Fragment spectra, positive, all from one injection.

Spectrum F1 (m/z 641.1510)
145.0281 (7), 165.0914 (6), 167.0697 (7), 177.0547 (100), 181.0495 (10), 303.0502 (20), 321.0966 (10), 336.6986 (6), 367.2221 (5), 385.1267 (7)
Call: Likely formula C31H28O15 ([M+H]+, ion C31H29O15+). It comes off at 5.4 min.
Chance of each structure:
- Quercetin-3-O-(6"-feruloyl)-.beta.-galactopyranoside, COc1cc(C=CC(=O)OCC2OC(Oc3c(-c4ccc(O)c(O)c4)oc4cc(O)cc(O)c4c3=O)C(O)C(O)C2O)ccc1O as [M+H]+, p=0.14
- Delphinidin 3-feruloylglucoside, COc1cc(C=CC(=O)OCC2OC(Oc3cc4c(O)cc(O)cc4[o+]c3-c3cc(O)c(O)c(O)c3)C(O)C(O)C2O)ccc1O as [M]+, p=0.06
- COc1cc(C=CC(=O)OCC2OC(Oc3cc(O)c4c(=O)c(O)c(-c5ccc(O)c(O)c5)oc4c3)C(O)C(O)C2O)ccc1O as [M+H]+, p=0.03
- other, p=0.77
Peaks:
- m/z 145.0281 C9H5O2+
- m/z 165.0914 C10H13O2+
- m/z 167.0697 C9H11O3+
- m/z 177.0547 C10H9O3+
- m/z 181.0495 C9H9O4+
- m/z 303.0502 C15H11O7+
- m/z 321.0966 C16H17O7+
- m/z 385.1267 C21H21O7+

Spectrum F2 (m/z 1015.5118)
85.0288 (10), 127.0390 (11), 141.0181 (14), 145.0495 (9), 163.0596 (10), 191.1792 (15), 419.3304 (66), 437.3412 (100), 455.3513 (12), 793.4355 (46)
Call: Likely formula C50H78O21 ([M+H]+, ion C50H79O21+). It comes off at 5.4 min.
Peaks:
- m/z 85.0288 C4H5O2+
- m/z 127.0390 C6H7O3+
- m/z 141.0181 C6H5O4+
- m/z 145.0495 C6H9O4+
- m/z 163.0596 C6H11O5+
- m/z 191.1792 C14H23+
- m/z 419.3304 C30H43O+
- m/z 437.3412 C30H45O2+
- m/z 455.3513 C30H47O3+
- m/z 793.4355 C42H65O14+

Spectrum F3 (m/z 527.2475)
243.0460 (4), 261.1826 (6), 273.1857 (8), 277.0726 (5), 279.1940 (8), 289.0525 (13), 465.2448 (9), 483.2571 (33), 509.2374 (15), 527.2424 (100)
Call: Formula candidates: C25H36N4NaO7+ (score 0.22, explains 83%). Precursor loses H2O to 509.2374, CO2 to 483.2571. It comes off at 5.4 min.

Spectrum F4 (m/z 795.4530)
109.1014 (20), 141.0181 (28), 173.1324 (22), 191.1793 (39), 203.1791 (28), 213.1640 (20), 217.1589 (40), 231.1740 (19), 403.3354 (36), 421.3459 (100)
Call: Tentatively CC1(C)CC(=O)C2(C)CCC3(C)C(=CCC4C5(C)CCC(OC6OC(C(=O)O)C(O)C(O)C6OC6OC(CO)C(O)C(O)C6O)C(C)(CO)C5CCC43C)C2C1 or a related isomer (C42H66O14, [M+H]+). It comes off at 5.4 min.
Peaks:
- m/z 109.1014 C8H13+
- m/z 141.0181 C6H5O4+
- m/z 173.1324 C13H17+
- m/z 191.1793 C14H23+
- m/z 203.1791 C15H23+
- m/z 213.1640 C16H21+
- m/z 217.1589 C15H21O+
- m/z 231.1740 C16H23O+
- m/z 403.3354 C30H43+
- m/z 421.3459 C30H45O+

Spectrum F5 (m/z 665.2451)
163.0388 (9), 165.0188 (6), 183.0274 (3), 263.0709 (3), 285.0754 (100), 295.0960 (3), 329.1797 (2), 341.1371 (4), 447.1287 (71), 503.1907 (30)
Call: Likely formula C32H40O15 ([M+H]+, ion C32H41O15+). It comes off at 5.5 min.
Chance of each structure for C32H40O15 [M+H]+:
- Flavaprenin 7,4'-diglucoside, CC(C)=CCc1c(OC2OC(CO)C(O)C(O)C2O)cc(O)c2c1OC(c1ccc(OC3OC(CO)C(O)C(O)C3O)cc1)CC2=O, p=0.18
- other, p=0.82
Peaks:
- m/z 163.0388 C9H7O3+
- m/z 165.0188 C8H5O4+
- m/z 285.0754 C16H13O5+
- m/z 447.1287 C22H23O10+
- m/z 503.1907 C26H31O10+

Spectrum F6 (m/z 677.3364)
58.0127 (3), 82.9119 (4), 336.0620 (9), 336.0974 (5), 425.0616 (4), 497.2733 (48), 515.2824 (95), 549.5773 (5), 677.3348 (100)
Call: Formula candidates: C30H54NaO15+ (score 0.16, explains 73%). Precursor loses C6H10O5 to 515.2824, C6H12O6 to 497.2733. It comes off at 5.5 min.

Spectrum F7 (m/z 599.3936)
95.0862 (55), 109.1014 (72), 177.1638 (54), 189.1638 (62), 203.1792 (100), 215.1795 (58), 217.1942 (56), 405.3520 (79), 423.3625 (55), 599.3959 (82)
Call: Tentatively soyasapogenol B 3-O-beta-glucuronide, CC1(C)CC(O)C2(C)CCC3(C)C(=CCC4C5(C)CCC(OC6OC(C(=O)O)C(O)C(O)C6O)C(C)(CO)C5CCC43C)C2C1 or a related isomer (C36H58O9, [M+H-2H2O]+). It comes off at 5.6 min.
Chance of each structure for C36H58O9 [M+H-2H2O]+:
- soyasapogenol B 3-O-beta-glucuronide, CC1(C)CC(O)C2(C)CCC3(C)C(=CCC4C5(C)CCC(OC6OC(C(=O)O)C(O)C(O)C6O)C(C)(CO)C5CCC43C)C2C1, p=0.24
- other, p=0.76
Peaks:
- m/z 95.0862 C7H11+
- m/z 109.1014 C8H13+
- m/z 177.1638 C13H21+
- m/z 189.1638 C14H21+
- m/z 203.1792 C15H23+
- m/z 215.1795 C16H23+
- m/z 217.1942 C16H25+
- m/z 405.3520 C30H45+
- m/z 423.3625 C30H47O+
- m/z 599.3959 C36H55O7+ precursor

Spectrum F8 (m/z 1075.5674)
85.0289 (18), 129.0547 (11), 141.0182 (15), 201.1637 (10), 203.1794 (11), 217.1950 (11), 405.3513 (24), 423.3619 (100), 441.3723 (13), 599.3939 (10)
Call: [M+H]+ of C53H86O22; probably CC1OC(OC2CC(C)(C)CC3C4=CCC5C6(C)CCC(OC7OC(C(=O)O)C(O)C(O)C7OC7OC(CO)C(O)C(O)C7OC7OCC(O)C(O)C7O)C(C)(CO)C6CCC5(C)C4(C)CCC23C)C(O)C(O)C1O or a near isomer. It comes off at 5.6 min.
Peaks:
- m/z 85.0289 C4H5O2+
- m/z 129.0547 C6H9O3+
- m/z 141.0182 C6H5O4+
- m/z 201.1637 C15H21+
- m/z 203.1794 C15H23+
- m/z 217.1950 C16H25+
- m/z 405.3513 C30H45+
- m/z 423.3619 C30H47O+
- m/z 441.3723 C30H49O2+
- m/z 599.3939 C36H55O7+

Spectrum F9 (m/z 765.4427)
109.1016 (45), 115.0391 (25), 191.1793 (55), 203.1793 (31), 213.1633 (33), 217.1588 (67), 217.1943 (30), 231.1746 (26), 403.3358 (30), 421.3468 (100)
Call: Tentatively Momordin Ic, CC1(C)CCC2(C(=O)O)CCC3(C)C(=CCC4C5(C)CCC(OC6OC(C(=O)O)C(O)C(OC7OCC(O)C(O)C7O)C6O)C(C)(C)C5CCC43C)C2C1 or a related isomer (C41H64O13, [M+H]+). It comes off at 5.7 min.
Peaks:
- m/z 109.1016 C8H13+
- m/z 115.0391 C5H7O3+
- m/z 191.1793 C14H23+
- m/z 203.1793 C15H23+
- m/z 213.1633 C16H21+
- m/z 217.1588 C15H21O+
- m/z 217.1943 C16H25+
- m/z 231.1746 C16H23O+
- m/z 403.3358 C30H43+
- m/z 421.3468 C30H45O+

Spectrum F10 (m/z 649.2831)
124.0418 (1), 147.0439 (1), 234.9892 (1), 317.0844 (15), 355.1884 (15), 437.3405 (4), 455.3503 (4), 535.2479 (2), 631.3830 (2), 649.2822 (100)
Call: Best ion formula, uncertain: C31H46NaO13+. It comes off at 5.9 min.
Chance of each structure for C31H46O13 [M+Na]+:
- CC1CCC2(C)C(C(=O)OC3OC(COC4OCC(O)(CO)C4O)C(O)C(O)C3O)=CCCC2C1(C)CCC1=CC(=O)OC1, p=0.42
- other, p=0.58
Peaks:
- m/z 147.0439 C9H7O2+
- m/z 317.0844 C11H18NaO9+
- m/z 355.1884 C20H28NaO4+
- m/z 649.2822 C31H46NaO13+ precursor

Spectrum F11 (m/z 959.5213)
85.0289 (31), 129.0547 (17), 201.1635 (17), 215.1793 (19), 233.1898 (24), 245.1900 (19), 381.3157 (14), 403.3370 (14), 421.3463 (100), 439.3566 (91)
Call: Tentatively soyasaponin A3, CC1OC(OC2C(OC3C(OC4CCC5(C)C(CCC6(C)C5CC=C5C7CC(C)(C)C(O)C(O)C7(C)CCC56C)C4(C)CO)OC(C(=O)O)C(O)C3O)OC(CO)C(O)C2O)C(O)C(O)C1O or a related isomer (C48H78O19, [M+H]+). It comes off at 6.1 min.
Chance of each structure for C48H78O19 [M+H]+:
- CC1OC(OC2C(OC3C(OC4CCC5(C)C(CCC6(C)C5CC=C5C7CC(C)(CO)CC(O)C7(C)CCC56C)C4(C)CO)OC(C(=O)O)C(O)C3O)OC(CO)C(O)C2O)C(O)C(O)C1O, p=0.20
- soyasaponin A3, CC1OC(OC2C(OC3C(OC4CCC5(C)C(CCC6(C)C5CC=C5C7CC(C)(C)C(O)C(O)C7(C)CCC56C)C4(C)CO)OC(C(=O)O)C(O)C3O)OC(CO)C(O)C2O)C(O)C(O)C1O, p=0.10
- other, p=0.70
Peaks:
- m/z 85.0289 C4H5O2+
- m/z 129.0547 C6H9O3+
- m/z 201.1635 C15H21+
- m/z 215.1793 C16H23+
- m/z 233.1898 C16H25O+
- m/z 245.1900 C17H25O+
- m/z 381.3157 C27H41O+
- m/z 403.3370 C30H43+
- m/z 421.3463 C30H45O+
- m/z 439.3566 C30H47O2+

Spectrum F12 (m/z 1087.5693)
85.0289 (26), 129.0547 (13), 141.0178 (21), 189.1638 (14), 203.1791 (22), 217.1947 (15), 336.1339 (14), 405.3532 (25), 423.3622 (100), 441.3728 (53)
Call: Likely formula C54H88O23 ([M+H-H2O]+, ion C54H87O22+). It comes off at 6.3 min.
Chance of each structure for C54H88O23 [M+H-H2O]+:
- Primulic acid, CC1OC(OC2C(OC3CCC4(C)C(CCC5(C)C4CC=C4C6CC(C)(C)CCC6(CO)C(O)CC45C)C3(C)C)OC(C(=O)O)C(OC3OC(COC4OC(CO)C(O)C(O)C4O)C(O)C(O)C3O)C2O)C(O)C(O)C1O, p=0.20
- other, p=0.80
Peaks:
- m/z 85.0289 C4H5O2+
- m/z 129.0547 C6H9O3+
- m/z 141.0178 C6H5O4+
- m/z 189.1638 C14H21+
- m/z 203.1791 C15H23+
- m/z 217.1947 C16H25+
- m/z 405.3532 C30H45+
- m/z 423.3622 C30H47O+
- m/z 441.3728 C30H49O2+

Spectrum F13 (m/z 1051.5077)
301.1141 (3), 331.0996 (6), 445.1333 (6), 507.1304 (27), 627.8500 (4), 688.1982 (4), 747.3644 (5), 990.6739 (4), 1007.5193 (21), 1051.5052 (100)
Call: Tentatively Pisumsaponin I, CC1OC(OC2C(OC3C(OC4CCC5(C)C(CCC6(C)C5CC=C5C7CC(C)(C)CC(OC(=O)CC(=O)O)C7(C)CCC56C)C4(C)CO)OC(C(=O)O)C(O)C3O)OC(CO)C(O)C2O)C(O)C(O)C1O or a related isomer (C51H80O21, [M+Na]+). It comes off at 6.4 min.
Chance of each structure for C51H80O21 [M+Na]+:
- Pisumsaponin I, CC1OC(OC2C(OC3C(OC4CCC5(C)C(CCC6(C)C5CC=C5C7CC(C)(C)CC(OC(=O)CC(=O)O)C7(C)CCC56C)C4(C)CO)OC(C(=O)O)C(O)C3O)OC(CO)C(O)C2O)C(O)C(O)C1O, p=0.24
- 3-(4'O-Malonyl)Rha(1-2)Gal(1-2)GluA-Soyasaponenol B( NMR), CC1OC(OC2C(OC3C(OC4CCC5(C)C(CCC6(C)C5CC=C5C7CC(C)(C)CC(O)C7(C)CCC56C)C4(C)CO)OC(C(=O)O)C(O)C3O)OC(CO)C(O)C2O)C(O)C(O)C1OC(=O)CC(=O)O, p=0.08
- CC1OC(OC2CCC3(C)C(CCC4(C)C3C=CC35OCC6(CCC(C)(C)CC63)C(O)CC45C)C2(C)CO)C(OC2OC(COC(=O)CC(=O)O)C(O)C(O)C2O)C(OC2OC(CO)C(O)C(O)C2O)C1O, p=0.06
- other, p=0.62
Peaks:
- m/z 301.1141 C10H21O10+
- m/z 331.0996 C12H20NaO9+
- m/z 1007.5193 C50H80NaO19+ loss of CO2
- m/z 1051.5052 C51H80NaO21+ precursor

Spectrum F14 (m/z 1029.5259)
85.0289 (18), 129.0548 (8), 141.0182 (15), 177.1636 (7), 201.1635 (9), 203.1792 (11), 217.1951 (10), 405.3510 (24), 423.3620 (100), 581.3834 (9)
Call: [M+H]+ of C51H80O21; probably Pisumsaponin I, CC1OC(OC2C(OC3C(OC4CCC5(C)C(CCC6(C)C5CC=C5C7CC(C)(C)CC(OC(=O)CC(=O)O)C7(C)CCC56C)C4(C)CO)OC(C(=O)O)C(O)C3O)OC(CO)C(O)C2O)C(O)C(O)C1O or a near isomer. It comes off at 6.4 min.
Chance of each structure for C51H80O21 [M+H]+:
- Pisumsaponin I, CC1OC(OC2C(OC3C(OC4CCC5(C)C(CCC6(C)C5CC=C5C7CC(C)(C)CC(OC(=O)CC(=O)O)C7(C)CCC56C)C4(C)CO)OC(C(=O)O)C(O)C3O)OC(CO)C(O)C2O)C(O)C(O)C1O, p=0.08
- 3-(4'O-Malonyl)Rha(1-2)Gal(1-2)GluA-Soyasaponenol B( NMR), CC1OC(OC2C(OC3C(OC4CCC5(C)C(CCC6(C)C5CC=C5C7CC(C)(C)CC(O)C7(C)CCC56C)C4(C)CO)OC(C(=O)O)C(O)C3O)OC(CO)C(O)C2O)C(O)C(O)C1OC(=O)CC(=O)O, p=0.06
- other, p=0.86
Peaks:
- m/z 85.0289 C4H5O2+
- m/z 129.0548 C6H9O3+
- m/z 141.0182 C6H5O4+
- m/z 177.1636 C13H21+
- m/z 201.1635 C15H21+
- m/z 203.1792 C15H23+
- m/z 217.1951 C16H25+
- m/z 405.3510 C30H45+
- m/z 423.3620 C30H47O+
- m/z 581.3834 C36H53O6+

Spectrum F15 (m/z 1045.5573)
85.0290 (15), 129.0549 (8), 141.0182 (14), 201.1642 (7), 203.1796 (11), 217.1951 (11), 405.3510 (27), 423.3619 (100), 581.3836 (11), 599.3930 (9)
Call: Likely formula C52H84O21 ([M+H]+, ion C52H85O21+). It comes off at 6.6 min.
Peaks:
- m/z 85.0290 C4H5O2+
- m/z 129.0549 C6H9O3+
- m/z 141.0182 C6H5O4+
- m/z 201.1642 C15H21+
- m/z 203.1796 C15H23+
- m/z 217.1951 C16H25+
- m/z 405.3510 C30H45+
- m/z 423.3619 C30H47O+
- m/z 581.3836 C36H53O6+
- m/z 599.3930 C36H55O7+

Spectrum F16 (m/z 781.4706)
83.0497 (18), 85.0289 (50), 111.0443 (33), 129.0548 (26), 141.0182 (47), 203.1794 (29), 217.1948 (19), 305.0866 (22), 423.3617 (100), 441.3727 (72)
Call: Likely formula C42H68O13 ([M+H]+, ion C42H69O13+). It comes off at 6.7 min.
Peaks:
- m/z 83.0497 C5H7O+
- m/z 85.0289 C4H5O2+
- m/z 111.0443 C6H7O2+
- m/z 129.0548 C6H9O3+
- m/z 141.0182 C6H5O4+
- m/z 203.1794 C15H23+
- m/z 217.1948 C16H25+
- m/z 305.0866 C12H17O9+
- m/z 423.3617 C30H47O+
- m/z 441.3727 C30H49O2+

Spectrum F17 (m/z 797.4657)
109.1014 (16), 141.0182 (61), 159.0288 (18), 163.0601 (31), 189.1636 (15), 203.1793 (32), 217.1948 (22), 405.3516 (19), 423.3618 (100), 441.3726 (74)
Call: Tentatively Soyasaponin III, CC1(C)CC(O)C2(C)CCC3(C)C(=CCC4C5(C)CCC(OC6OC(C(=O)O)C(O)C(O)C6OC6OC(CO)C(O)C(O)C6O)C(C)(CO)C5CCC43C)C2C1 or a related isomer (C42H68O14, [M+H]+). It comes off at 6.7 min.
Chance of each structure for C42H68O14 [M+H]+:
- Soyasaponin III, CC1(C)CC(O)C2(C)CCC3(C)C(=CCC4C5(C)CCC(OC6OC(C(=O)O)C(O)C(O)C6OC6OC(CO)C(O)C(O)C6O)C(C)(CO)C5CCC43C)C2C1, p=0.29
- other, p=0.71
Peaks:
- m/z 109.1014 C8H13+
- m/z 141.0182 C6H5O4+
- m/z 159.0288 C6H7O5+
- m/z 163.0601 C6H11O5+
- m/z 189.1636 C14H21+
- m/z 203.1793 C15H23+
- m/z 217.1948 C16H25+
- m/z 405.3516 C30H45+
- m/z 423.3618 C30H47O+
- m/z 441.3726 C30H49O2+

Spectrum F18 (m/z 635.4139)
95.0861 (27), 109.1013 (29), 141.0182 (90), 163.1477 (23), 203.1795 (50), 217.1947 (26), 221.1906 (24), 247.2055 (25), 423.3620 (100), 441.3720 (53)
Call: Likely formula C36H58O9 ([M+H]+, ion C36H59O9+). It comes off at 6.7 min.
Chance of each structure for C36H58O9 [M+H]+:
- soyasapogenol B 3-O-beta-glucuronide, CC1(C)CC(O)C2(C)CCC3(C)C(=CCC4C5(C)CCC(OC6OC(C(=O)O)C(O)C(O)C6O)C(C)(CO)C5CCC43C)C2C1, p=0.17
- other, p=0.83
Peaks:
- m/z 95.0861 C7H11+
- m/z 109.1013 C8H13+
- m/z 141.0182 C6H5O4+
- m/z 163.1477 C12H19+
- m/z 203.1795 C15H23+
- m/z 217.1947 C16H25+
- m/z 221.1906 C15H25O+
- m/z 247.2055 C17H27O+
- m/z 423.3620 C30H47O+
- m/z 441.3720 C30H49O2+

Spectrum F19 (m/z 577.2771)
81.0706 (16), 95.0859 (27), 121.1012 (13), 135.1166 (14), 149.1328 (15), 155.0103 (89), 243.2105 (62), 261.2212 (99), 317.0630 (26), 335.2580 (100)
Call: Best ion formula, uncertain: C27H46O11P+. It comes off at 6.8 min.
Peaks:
- m/z 81.0706 C6H9+
- m/z 95.0859 C7H11+
- m/z 121.1012 C9H13+
- m/z 135.1166 C10H15+
- m/z 149.1328 C11H17+
- m/z 155.0103 C3H8O5P+
- m/z 243.2105 C18H27+
- m/z 261.2212 C18H29O+
- m/z 317.0630 C9H18O10P+
- m/z 335.2580 C21H35O3+

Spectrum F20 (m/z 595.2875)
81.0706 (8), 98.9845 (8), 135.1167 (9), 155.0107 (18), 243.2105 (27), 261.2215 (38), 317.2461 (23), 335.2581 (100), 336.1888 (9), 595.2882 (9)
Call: Likely the lipid LPI 18:3 (C27H47O12P, [M+H]+). It comes off at 6.8 min.
Peaks:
- m/z 81.0706 C6H9+
- m/z 98.9845 H4O4P+
- m/z 135.1167 C10H15+
- m/z 155.0107 C3H8O5P+
- m/z 243.2105 C18H27+
- m/z 261.2215 C18H29O+
- m/z 335.2581 C21H35O3+
- m/z 595.2882 C27H48O12P+ precursor

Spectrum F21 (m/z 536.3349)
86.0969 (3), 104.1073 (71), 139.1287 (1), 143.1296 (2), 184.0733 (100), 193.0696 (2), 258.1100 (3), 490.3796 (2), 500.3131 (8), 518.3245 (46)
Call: Tentatively the lipid LPC 18:2;O (C26H50NO8P, [M+H]+). It comes off at 6.9 min.
Peaks:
- m/z 104.1073 C5H14NO+
- m/z 184.0733 C5H15NO4P+
- m/z 500.3131 C26H47NO6P+ loss of 2 H2O
- m/z 518.3245 C26H49NO7P+ loss of H2O

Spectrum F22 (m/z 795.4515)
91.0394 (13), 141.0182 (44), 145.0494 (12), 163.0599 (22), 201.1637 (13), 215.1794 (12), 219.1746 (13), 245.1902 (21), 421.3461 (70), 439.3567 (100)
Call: Likely formula C42H66O14 ([M+H]+, ion C42H67O14+). It comes off at 7.1 min.
Chance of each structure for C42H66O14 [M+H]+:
- CC1(C)CC(=O)C2(C)CCC3(C)C(=CCC4C5(C)CCC(OC6OC(C(=O)O)C(O)C(O)C6OC6OC(CO)C(O)C(O)C6O)C(C)(CO)C5CCC43C)C2C1, p=0.11
- other, p=0.89
Peaks:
- m/z 91.0394 C3H7O3+
- m/z 141.0182 C6H5O4+
- m/z 145.0494 C6H9O4+
- m/z 163.0599 C6H11O5+
- m/z 201.1637 C15H21+
- m/z 215.1794 C16H23+
- m/z 219.1746 C15H23O+
- m/z 245.1902 C17H25O+
- m/z 421.3461 C30H45O+
- m/z 439.3567 C30H47O2+

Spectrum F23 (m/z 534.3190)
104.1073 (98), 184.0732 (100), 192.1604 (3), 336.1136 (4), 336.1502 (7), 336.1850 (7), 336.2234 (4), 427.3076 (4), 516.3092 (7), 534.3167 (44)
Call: Likely the lipid PC 18:2 (C26H48NO8P, [M+H]+). It comes off at 7.1 min.
Peaks:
- m/z 104.1073 C5H14NO+
- m/z 184.0732 C5H15NO4P+
- m/z 516.3092 C26H47NO7P+ loss of H2O
- m/z 534.3167 C26H49NO8P+ precursor

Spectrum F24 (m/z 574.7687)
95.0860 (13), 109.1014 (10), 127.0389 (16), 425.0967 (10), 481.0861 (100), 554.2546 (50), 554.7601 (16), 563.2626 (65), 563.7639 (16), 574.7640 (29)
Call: Fragments with one fitting formula: 109.1014 C8H13+, 95.0860 C7H11+. It comes off at 7.2 min.

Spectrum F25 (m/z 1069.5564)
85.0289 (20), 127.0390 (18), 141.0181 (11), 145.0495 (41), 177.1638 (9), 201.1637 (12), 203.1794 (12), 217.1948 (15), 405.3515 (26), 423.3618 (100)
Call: [M+H]+ of C54H84O21; probably Soyasaponin bg, CC1=C(O)C(=O)CC(OC2CC(C)(C)CC3C4=CCC5C6(C)CCC(OC7OC(C(=O)O)C(O)C(O)C7OC7OC(CO)C(O)C(O)C7OC7OC(C)C(O)C(O)C7O)C(C)(CO)C6CCC5(C)C4(C)CCC23C)O1 or a near isomer. It comes off at 7.2 min.
Chance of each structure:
- Soyasaponin bg, CC1=C(O)C(=O)CC(OC2CC(C)(C)CC3C4=CCC5C6(C)CCC(OC7OC(C(=O)O)C(O)C(O)C7OC7OC(CO)C(O)C(O)C7OC7OC(C)C(O)C(O)C7O)C(C)(CO)C6CCC5(C)C4(C)CCC23C)O1 as [M+H]+, p=0.20
- Primulic acid, CC1OC(OC2C(OC3CCC4(C)C(CCC5(C)C4CC=C4C6CC(C)(C)CCC6(CO)C(O)CC45C)C3(C)C)OC(C(=O)O)C(OC3OC(COC4OC(CO)C(O)C(O)C4O)C(O)C(O)C3O)C2O)C(O)C(O)C1O as [M+H-2H2O]+, p=0.03
- other, p=0.77
Peaks:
- m/z 85.0289 C4H5O2+
- m/z 127.0390 C6H7O3+
- m/z 141.0181 C6H5O4+
- m/z 145.0495 C6H9O4+
- m/z 177.1638 C13H21+
- m/z 201.1637 C15H21+
- m/z 203.1794 C15H23+
- m/z 217.1948 C16H25+
- m/z 405.3515 C30H45+
- m/z 423.3618 C30H47O+

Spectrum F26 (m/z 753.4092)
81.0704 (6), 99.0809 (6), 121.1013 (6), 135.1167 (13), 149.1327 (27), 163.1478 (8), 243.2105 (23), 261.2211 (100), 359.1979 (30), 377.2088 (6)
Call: Fragments with one fitting formula: 163.1478 C12H19+, 149.1327 C11H17+, 135.1167 C10H15+, 121.1013 C9H13+, 99.0809 C6H11O+, 81.0704 C6H9+. It comes off at 7.2 min.

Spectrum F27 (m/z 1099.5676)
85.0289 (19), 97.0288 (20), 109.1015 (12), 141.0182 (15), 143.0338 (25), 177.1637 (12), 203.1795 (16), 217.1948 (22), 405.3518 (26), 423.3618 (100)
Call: Best ion formula, uncertain: C55H87O22+. It comes off at 7.2 min.
Peaks:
- m/z 85.0289 C4H5O2+
- m/z 97.0288 C5H5O2+
- m/z 109.1015 C8H13+
- m/z 141.0182 C6H5O4+
- m/z 143.0338 C6H7O4+
- m/z 177.1637 C13H21+
- m/z 203.1795 C15H23+
- m/z 217.1948 C16H25+
- m/z 405.3518 C30H45+
- m/z 423.3618 C30H47O+

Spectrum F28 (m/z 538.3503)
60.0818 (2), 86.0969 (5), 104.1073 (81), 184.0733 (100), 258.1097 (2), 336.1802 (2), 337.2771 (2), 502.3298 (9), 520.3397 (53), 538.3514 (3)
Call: Likely the lipid LPC 18:1;O (C26H52NO8P, [M+H]+). It comes off at 7.3 min.
Peaks:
- m/z 86.0969 C5H12N+
- m/z 104.1073 C5H14NO+
- m/z 184.0733 C5H15NO4P+
- m/z 502.3298 C26H49NO6P+ loss of 2 H2O
- m/z 520.3397 C26H51NO7P+ loss of H2O
- m/z 538.3514 C26H53NO8P+ precursor

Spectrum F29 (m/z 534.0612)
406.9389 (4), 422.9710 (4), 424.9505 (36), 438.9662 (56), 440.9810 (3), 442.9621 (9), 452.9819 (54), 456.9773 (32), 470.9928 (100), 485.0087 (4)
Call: Reads as inorganic or metal-containing ion. It comes off at 7.4 min.

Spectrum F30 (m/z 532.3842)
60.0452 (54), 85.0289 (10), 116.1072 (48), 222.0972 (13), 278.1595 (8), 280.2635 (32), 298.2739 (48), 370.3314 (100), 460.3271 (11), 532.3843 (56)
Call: Best ion formula, uncertain: C28H54NO8+. It comes off at 7.4 min.
Peaks:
- m/z 60.0452 C2H6NO+
- m/z 85.0289 C4H5O2+
- m/z 116.1072 C6H14NO+
- m/z 222.0972 C8H16NO6+
- m/z 278.1595 C12H24NO6+
- m/z 280.2635 C18H34NO+
- m/z 298.2739 C18H36NO2+
- m/z 370.3314 C22H44NO3+
- m/z 460.3271 C24H46NO7+ loss of C4H8O
- m/z 532.3843 C28H54NO8+ precursor

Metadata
Source: Stylosanthes biflora
Acquired on: Orbitrap Fusion
This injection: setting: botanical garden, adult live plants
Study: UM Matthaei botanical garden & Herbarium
Tags: Plant peptides
MassIVE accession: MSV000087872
